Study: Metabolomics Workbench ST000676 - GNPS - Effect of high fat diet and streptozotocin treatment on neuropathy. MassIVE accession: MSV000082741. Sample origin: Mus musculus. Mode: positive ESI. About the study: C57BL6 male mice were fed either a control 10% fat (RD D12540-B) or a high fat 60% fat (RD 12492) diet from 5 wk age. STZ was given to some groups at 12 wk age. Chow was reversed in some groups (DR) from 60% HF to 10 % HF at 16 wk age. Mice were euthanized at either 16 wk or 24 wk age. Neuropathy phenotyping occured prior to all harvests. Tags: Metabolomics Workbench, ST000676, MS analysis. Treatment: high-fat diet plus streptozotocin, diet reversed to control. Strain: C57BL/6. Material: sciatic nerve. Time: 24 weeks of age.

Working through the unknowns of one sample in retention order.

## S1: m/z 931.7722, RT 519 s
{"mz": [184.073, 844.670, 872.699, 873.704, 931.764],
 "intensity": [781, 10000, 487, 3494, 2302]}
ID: Tentative composition C57H104NO8+. The selected precursor is its M+1 isotope peak. Confidence 0.80.

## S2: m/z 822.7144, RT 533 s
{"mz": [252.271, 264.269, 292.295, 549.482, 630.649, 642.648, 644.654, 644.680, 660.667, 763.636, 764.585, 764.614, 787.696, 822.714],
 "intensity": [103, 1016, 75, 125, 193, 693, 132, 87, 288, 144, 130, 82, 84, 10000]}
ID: Tentative composition C50H96NO7+. Another ion of the same compound would help confirm this.

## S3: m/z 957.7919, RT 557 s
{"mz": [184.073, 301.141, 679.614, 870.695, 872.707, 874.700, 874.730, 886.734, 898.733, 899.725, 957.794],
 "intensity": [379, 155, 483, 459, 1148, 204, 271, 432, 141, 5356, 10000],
 "annotation": ["C5H15NO4P+", "", "", "C50H97NO8P+ (loss of C5H13N)", "C50H99NO8P+ (loss of C5H11N)", "", "C50H101NO8P+ (loss of C5H9N)", "", "", "C51H100N2O8P+ (loss of C4H10)", "C55H110N2O8P+ (precursor)"]}
ID: Tentative composition C55H110N2O8P+.

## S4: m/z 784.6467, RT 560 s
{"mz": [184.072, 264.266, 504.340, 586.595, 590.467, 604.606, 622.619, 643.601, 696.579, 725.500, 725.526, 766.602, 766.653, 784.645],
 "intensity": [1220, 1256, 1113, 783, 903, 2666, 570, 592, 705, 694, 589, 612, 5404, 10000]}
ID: Tentative composition C47H87NNaO6+. Another ion of the same compound would help confirm this.

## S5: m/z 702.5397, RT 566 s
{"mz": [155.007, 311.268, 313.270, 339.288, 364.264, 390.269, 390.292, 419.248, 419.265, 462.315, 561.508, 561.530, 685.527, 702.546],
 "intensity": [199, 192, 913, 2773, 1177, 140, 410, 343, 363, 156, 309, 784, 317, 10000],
 "annotation": ["", "", "", "C21H39O3+", "", "", "", "", "", "", "", "", "", "C39H77NO7P+ (precursor)"]}
ID: Tentative composition C39H77NO7P+. This scan alone may not settle the call. Confidence 0.70.

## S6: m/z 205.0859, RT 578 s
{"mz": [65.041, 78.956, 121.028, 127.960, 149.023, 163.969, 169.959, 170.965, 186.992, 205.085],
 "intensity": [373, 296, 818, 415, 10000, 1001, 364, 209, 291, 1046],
 "annotation": ["", "", "C7H5O2+ (loss of C5H8O)", "", "C8H5O3+ (loss of C4H8)", "", "", "", "", "C12H13O3+ (precursor)"]}
ID: [M+H-H2O]+ of C12H14O4; probably Monobutyl phthalate, CCCCOC(=O)c1ccccc1C(=O)O or a near isomer. Class: Benzene and substituted derivatives. Confidence 0.83.
Chance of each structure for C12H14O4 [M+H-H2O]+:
  Monobutyl phthalate, CCCCOC(=O)c1ccccc1C(=O)O (0.39)
  other (0.61)

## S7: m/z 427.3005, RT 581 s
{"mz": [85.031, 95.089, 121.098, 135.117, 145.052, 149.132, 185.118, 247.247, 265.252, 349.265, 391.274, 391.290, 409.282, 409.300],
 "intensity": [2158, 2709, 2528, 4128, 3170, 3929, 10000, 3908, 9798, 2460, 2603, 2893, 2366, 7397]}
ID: Low-mass fragments fit 149.132 C11H17+, 135.117 C10H15+. No formula scored well. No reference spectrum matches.

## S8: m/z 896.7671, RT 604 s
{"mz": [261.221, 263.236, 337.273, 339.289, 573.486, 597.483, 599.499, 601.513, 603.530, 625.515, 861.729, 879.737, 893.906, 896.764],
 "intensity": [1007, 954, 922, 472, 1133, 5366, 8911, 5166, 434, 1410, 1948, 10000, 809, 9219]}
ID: The ion is C57H102NO6+.

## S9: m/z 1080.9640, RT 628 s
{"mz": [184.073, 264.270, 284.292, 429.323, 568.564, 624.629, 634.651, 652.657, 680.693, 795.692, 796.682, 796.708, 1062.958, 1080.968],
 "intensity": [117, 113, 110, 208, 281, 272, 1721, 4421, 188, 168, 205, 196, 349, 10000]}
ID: Tentative composition C66H128NO9+. The selected precursor is its M+2 isotope peak. Confidence 0.70.

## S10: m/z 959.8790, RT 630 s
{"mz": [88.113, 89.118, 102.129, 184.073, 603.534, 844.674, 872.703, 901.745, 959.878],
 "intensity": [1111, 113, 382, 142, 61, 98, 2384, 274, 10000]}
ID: Tentative composition C61H116NO6+. The selected precursor is its M+1 isotope peak.

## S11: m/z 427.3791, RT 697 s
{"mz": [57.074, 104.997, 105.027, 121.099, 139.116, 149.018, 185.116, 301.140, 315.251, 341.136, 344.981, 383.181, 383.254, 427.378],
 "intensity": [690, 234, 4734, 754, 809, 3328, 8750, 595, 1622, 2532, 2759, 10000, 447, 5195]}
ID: The ion is C26H51O4+.

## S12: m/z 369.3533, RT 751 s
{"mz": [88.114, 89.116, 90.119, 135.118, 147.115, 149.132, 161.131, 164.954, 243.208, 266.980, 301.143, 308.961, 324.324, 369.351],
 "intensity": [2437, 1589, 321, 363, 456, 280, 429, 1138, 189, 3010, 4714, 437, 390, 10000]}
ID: Tentative composition C27H45+. This spectrum alone may not be enough to confirm it.
